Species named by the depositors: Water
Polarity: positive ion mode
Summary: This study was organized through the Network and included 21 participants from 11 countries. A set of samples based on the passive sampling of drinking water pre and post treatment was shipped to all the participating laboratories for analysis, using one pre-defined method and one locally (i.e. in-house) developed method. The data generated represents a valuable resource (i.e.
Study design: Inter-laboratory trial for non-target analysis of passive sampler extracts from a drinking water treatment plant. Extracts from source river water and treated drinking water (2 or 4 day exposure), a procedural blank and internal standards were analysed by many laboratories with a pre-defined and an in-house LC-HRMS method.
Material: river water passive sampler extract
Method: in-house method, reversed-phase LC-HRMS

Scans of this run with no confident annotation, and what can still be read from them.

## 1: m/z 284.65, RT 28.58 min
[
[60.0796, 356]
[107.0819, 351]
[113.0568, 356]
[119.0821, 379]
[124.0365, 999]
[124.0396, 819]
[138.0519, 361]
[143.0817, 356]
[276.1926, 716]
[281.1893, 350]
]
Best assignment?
Formula: undetermined. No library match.

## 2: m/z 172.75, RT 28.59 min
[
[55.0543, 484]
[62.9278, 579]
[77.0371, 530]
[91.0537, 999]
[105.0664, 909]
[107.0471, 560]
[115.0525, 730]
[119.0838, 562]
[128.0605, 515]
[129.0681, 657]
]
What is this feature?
Formula: undetermined. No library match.

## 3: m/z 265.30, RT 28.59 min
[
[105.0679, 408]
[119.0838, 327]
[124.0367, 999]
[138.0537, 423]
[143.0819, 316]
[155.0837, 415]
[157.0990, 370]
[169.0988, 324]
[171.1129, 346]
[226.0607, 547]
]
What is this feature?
Formula: undetermined. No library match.

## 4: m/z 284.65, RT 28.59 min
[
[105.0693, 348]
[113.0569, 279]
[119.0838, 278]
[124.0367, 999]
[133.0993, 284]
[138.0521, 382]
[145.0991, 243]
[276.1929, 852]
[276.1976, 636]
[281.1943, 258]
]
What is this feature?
Formula: undetermined. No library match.

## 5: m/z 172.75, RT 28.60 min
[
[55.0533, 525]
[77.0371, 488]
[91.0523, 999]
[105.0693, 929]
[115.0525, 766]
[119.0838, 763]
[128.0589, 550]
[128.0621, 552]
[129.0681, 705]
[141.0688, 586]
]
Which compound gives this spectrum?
Formula: undetermined. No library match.

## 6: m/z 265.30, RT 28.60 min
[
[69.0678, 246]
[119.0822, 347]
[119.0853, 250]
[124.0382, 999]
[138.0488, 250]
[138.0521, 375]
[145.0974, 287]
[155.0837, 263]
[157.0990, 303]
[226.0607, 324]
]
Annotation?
Formula: undetermined. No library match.

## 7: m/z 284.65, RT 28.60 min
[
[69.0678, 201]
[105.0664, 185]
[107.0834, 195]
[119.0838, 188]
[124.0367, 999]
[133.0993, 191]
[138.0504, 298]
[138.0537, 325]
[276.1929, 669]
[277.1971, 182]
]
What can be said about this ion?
Formula: undetermined. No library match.

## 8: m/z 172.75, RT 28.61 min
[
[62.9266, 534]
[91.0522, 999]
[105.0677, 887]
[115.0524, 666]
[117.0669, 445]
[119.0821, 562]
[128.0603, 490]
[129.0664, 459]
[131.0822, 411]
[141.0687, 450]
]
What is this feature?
Formula: undetermined. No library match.

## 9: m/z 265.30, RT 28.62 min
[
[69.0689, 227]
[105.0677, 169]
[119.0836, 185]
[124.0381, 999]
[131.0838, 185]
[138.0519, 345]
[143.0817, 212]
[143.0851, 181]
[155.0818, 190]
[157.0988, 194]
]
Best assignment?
Formula: undetermined. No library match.

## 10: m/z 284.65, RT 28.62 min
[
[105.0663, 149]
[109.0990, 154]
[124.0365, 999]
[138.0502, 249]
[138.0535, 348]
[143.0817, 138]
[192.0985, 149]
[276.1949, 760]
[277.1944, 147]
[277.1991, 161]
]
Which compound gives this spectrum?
Formula: undetermined. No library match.

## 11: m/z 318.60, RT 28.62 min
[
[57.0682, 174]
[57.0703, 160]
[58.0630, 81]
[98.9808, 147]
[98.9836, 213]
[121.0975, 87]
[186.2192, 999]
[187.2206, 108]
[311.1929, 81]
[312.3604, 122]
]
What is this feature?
By mass alone: 57.0703 C4H9+. Formula: undetermined. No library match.

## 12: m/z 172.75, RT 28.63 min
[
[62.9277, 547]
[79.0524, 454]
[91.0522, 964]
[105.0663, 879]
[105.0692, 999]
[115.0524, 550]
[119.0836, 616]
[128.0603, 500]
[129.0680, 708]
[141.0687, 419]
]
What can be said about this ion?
Formula: undetermined. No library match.

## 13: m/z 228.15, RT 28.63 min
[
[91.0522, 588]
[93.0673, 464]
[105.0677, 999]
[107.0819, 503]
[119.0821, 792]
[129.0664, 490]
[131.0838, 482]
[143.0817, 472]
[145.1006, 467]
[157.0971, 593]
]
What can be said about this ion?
By mass alone: 107.0819 C3H11N2O2+. Formula: undetermined. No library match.

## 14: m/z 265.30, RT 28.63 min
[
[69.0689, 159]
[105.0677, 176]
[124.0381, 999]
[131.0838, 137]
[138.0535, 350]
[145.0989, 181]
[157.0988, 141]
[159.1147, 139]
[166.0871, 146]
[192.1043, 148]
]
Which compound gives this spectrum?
Formula: undetermined. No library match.

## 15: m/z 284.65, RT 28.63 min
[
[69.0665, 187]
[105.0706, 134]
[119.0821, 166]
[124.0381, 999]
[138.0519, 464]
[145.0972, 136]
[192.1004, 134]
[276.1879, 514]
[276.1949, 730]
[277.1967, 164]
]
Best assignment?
Formula: undetermined. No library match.
